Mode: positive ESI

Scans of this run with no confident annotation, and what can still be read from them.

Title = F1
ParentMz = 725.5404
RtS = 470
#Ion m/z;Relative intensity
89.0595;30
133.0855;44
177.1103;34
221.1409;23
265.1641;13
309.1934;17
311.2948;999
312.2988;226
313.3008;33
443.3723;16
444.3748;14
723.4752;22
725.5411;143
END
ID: [M+H]+ of C38H76O12; a weak lead is CCCCCCCCCCCCCCCCCC(=O)OCCOCCOCCOCCOCCOCCOCCOCCOCCOCCO or something close to it.
Structure candidates for C38H76O12 [M+H]+, most likely first: CCCCCCCCCCCCCCCCCC(=O)OCCOCCOCCOCCOCCOCCOCCOCCOCCOCCO: 58%; other: 42%
Peaks: 725.5411 C38H77O12+ precursor; 311.2948 C20H39O2+; 133.0855 C6H13O3+

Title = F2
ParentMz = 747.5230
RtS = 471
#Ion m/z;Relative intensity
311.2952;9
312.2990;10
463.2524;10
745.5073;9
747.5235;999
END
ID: Tentative composition C38H76NaO12+.

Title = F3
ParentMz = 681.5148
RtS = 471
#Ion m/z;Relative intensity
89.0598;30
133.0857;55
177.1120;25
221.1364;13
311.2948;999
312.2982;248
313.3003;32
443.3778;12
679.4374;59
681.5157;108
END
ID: [M+H]+ of C36H72O11; a weak lead is CCCCCCCCCCCCCCCCCC(=O)OCCOCCOCCOCCOCCOCCOCCOCCOCCO or something close to it. Class: Fatty Acyls.
Structure candidates for C36H72O11 [M+H]+, most likely first: CCCCCCCCCCCCCCCCCC(=O)OCCOCCOCCOCCOCCOCCOCCOCCOCCO: 67%; other: 33%
Peaks: 681.5157 C36H73O11+ precursor; 311.2948 C20H39O2+; 133.0857 C6H13O3+

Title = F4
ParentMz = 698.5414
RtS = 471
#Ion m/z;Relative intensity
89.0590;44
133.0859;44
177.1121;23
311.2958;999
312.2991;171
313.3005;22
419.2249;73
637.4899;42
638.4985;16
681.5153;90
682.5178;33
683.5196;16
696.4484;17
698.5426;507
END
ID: The ion is C36H76NO11+. Another ion of the same compound would help confirm this.

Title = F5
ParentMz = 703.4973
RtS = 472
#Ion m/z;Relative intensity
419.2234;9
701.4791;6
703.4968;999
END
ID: Ion C36H72NaO11+, likely [M+Na]+ of C36H72O11; structure open. Class: Fatty Acyls. This scan alone may not settle the call.
Structure candidates for C36H72O11 [M+Na]+, most likely first: CCCCCCCCCCCCCCCCCC(=O)OCCOCCOCCOCCOCCOCCOCCOCCOCCO: 43%; other: 57%
Peaks: 703.4968 C36H72NaO11+ precursor; 419.2234 C18H36NaO9+

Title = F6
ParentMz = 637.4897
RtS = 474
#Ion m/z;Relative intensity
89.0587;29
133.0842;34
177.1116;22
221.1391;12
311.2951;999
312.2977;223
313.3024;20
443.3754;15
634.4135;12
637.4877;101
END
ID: Tentative composition C34H69O10+. This scan alone may not settle the call.
Structure candidates for C34H68O10 [M+H]+, most likely first: CCCCCCCCCCCCCCCCCC(=O)OCCOCCOCCOCCOCCOCCOCCOCCO: 25%; CC(C)CCCCCCCCCCCCCCC(=O)OCCOCCOCCOCCOCCOCCOCCOCCO: 3%; other: 72%
Peaks: 637.4877 C34H69O10+ precursor; 311.2951 C20H39O2+

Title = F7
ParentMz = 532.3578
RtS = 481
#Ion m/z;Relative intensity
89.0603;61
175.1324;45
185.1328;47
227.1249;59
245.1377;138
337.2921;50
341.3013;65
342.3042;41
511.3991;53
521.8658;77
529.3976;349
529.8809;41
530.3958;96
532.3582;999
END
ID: Fragments with one fitting formula: 89.0603 C4H9O2+. Commonly read as 89.0603 (polyethylene glycol unit), though other structures fit.

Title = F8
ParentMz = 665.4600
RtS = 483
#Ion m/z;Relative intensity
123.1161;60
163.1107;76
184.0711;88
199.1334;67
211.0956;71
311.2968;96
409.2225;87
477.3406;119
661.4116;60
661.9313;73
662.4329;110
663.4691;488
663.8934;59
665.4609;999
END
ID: Fragments with one fitting formula: 123.1161 C9H15+.

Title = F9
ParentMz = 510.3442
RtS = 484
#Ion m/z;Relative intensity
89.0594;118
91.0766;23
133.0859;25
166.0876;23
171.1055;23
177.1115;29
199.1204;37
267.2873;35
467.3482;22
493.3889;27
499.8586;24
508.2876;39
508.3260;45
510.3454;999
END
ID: Tentative composition C25H54NO5P2+. This scan alone may not settle the call.

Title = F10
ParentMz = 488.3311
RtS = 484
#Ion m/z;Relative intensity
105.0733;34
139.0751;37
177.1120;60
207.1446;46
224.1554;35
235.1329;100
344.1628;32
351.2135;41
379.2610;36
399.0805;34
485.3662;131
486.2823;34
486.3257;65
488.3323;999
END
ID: Unassigned.

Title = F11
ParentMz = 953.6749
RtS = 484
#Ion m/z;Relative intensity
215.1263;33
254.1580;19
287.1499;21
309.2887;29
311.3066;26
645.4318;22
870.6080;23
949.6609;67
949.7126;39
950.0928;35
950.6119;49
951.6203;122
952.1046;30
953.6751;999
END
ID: Tentative composition C48H98NaO16+. Another ion of the same compound would help confirm this.

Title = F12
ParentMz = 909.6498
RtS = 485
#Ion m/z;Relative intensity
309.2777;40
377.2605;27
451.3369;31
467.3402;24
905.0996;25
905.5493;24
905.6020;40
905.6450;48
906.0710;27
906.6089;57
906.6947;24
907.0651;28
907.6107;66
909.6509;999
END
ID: Tentative composition C46H94NaO15+. Another ion of the same compound would help confirm this.

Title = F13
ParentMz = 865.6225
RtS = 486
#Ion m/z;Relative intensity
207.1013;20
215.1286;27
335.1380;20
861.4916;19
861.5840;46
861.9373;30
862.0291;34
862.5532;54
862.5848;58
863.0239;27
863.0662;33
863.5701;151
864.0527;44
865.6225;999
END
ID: Tentative composition C44H90NaO14+. Another ion of the same compound would help confirm this.

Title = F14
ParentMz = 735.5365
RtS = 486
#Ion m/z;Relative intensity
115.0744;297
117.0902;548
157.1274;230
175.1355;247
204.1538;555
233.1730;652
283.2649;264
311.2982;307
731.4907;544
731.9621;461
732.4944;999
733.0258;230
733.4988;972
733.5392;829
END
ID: Not annotated.

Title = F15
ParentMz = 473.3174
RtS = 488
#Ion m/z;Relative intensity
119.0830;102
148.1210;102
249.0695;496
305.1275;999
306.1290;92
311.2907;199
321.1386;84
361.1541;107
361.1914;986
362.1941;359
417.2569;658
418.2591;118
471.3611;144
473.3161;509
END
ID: Tentative composition C31H41N2O2+. This scan alone may not settle the call.
Peaks: 473.3161 C31H41N2O2+ precursor; 361.1914 C23H25N2O2+; 305.1275 C19H17N2O2+

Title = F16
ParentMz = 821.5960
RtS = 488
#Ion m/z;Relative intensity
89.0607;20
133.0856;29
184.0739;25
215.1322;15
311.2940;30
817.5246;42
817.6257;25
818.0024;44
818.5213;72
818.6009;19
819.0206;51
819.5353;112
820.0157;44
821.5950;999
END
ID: Tentative composition C42H86NaO13+. Another ion of the same compound would help confirm this.

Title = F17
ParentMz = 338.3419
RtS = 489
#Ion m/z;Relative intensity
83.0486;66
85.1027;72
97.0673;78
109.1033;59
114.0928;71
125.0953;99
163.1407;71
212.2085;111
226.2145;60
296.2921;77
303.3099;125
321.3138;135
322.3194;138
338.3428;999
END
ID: Tentative composition C22H44NO+.

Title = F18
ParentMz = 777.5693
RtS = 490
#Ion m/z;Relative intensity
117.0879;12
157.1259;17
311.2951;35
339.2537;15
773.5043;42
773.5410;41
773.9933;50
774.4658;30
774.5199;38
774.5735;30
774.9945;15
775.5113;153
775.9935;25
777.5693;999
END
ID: Tentative composition C40H82NaO12+. Another ion of the same compound would help confirm this.

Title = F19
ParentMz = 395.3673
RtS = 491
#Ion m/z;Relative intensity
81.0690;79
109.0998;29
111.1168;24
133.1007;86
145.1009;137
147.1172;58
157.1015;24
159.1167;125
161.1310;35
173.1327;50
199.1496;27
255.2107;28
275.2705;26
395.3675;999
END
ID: Tentative composition C29H47+. Class: Steroids and steroid derivatives.
Structure candidates, most likely first: Ikshusterol, CCC(CCC(C)C1CCC2C3C(O)C=C4CC(O)CCC4(C)C3CCC12C)C(C)C as [M+H-2H2O]+: 19%; Stigmast-4-ene-3,6-diol, CCC(CCC(C)C1CCC2C3CC(O)C4=CC(O)CCC4(C)C3CCC12C)C(C)C as [M+H-2H2O]+: 4%; CCC(CCC(C)C1CCC2C3C=CC4=CC=CCC4(C)C3CCC12C)C(C)C as [M+H]+: 4%; other: 73%
Peaks: 395.3675 C29H47+ precursor; 255.2107 C19H27+; 173.1327 C13H17+; 159.1167 C12H15+; 157.1015 C12H13+; 147.1172 C11H15+; 145.1009 C11H13+; 133.1007 C10H13+; 111.1168 C8H15+; 81.0690 C6H9+

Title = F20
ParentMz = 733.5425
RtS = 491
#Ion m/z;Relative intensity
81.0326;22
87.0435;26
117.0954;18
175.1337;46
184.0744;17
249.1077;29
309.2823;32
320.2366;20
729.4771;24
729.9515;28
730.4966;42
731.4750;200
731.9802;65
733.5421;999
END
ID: Tentative composition C38H78NaO11+. Another ion of the same compound would help confirm this.

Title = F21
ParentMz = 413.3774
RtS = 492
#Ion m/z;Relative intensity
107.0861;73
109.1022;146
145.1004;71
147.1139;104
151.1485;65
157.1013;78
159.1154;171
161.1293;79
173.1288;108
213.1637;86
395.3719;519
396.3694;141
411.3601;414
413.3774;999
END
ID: Ion C29H49O+, likely [M+H]+ of C29H48O; structure open.

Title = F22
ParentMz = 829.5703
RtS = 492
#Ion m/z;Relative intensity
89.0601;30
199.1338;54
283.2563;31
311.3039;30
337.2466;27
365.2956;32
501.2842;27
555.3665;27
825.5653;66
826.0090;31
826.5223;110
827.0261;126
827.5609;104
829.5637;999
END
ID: Tentative composition C44H82N2O10P+.

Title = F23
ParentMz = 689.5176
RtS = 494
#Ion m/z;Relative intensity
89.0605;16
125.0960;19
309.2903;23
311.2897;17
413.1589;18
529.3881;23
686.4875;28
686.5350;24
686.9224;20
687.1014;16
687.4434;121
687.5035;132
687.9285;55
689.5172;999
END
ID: Tentative composition C36H74NaO10+. Another ion of the same compound would help confirm this.

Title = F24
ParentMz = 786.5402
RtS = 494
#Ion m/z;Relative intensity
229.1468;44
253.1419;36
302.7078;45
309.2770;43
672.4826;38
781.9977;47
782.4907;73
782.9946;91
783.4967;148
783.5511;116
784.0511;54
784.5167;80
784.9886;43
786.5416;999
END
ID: Tentative composition C46H77NO7P+. This scan alone may not settle the call.

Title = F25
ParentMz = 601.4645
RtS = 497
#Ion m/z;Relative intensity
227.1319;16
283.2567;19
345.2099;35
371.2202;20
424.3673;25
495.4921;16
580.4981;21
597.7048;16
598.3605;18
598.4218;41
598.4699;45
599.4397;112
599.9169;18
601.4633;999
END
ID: The ion is C32H66NaO8+. Another ion of the same compound would help confirm this.

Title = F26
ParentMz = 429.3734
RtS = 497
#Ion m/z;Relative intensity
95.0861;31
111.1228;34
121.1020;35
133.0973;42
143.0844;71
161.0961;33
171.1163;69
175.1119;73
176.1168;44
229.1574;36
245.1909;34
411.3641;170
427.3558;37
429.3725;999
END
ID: The ion is C29H49O2+. This scan alone may not settle the call.

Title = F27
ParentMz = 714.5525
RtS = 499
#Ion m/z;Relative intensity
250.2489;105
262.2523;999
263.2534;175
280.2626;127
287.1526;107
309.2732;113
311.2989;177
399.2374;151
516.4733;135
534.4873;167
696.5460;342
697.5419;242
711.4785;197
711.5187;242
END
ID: Likely the lipid HexCer 34:2;O3 (C40H75NO9, [M+H]+).

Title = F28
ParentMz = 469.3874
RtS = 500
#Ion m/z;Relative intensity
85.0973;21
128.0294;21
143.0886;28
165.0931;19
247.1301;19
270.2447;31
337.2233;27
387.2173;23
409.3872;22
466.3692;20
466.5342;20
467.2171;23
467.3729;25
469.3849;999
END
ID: Tentative composition C26H54NaO5+. Another ion of the same compound would help confirm this.

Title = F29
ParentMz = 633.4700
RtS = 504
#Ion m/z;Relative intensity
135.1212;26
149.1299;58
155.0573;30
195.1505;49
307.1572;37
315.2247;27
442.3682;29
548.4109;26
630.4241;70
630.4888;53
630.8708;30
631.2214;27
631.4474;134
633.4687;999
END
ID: Tentative composition C38H65O7+. This scan alone may not settle the call.
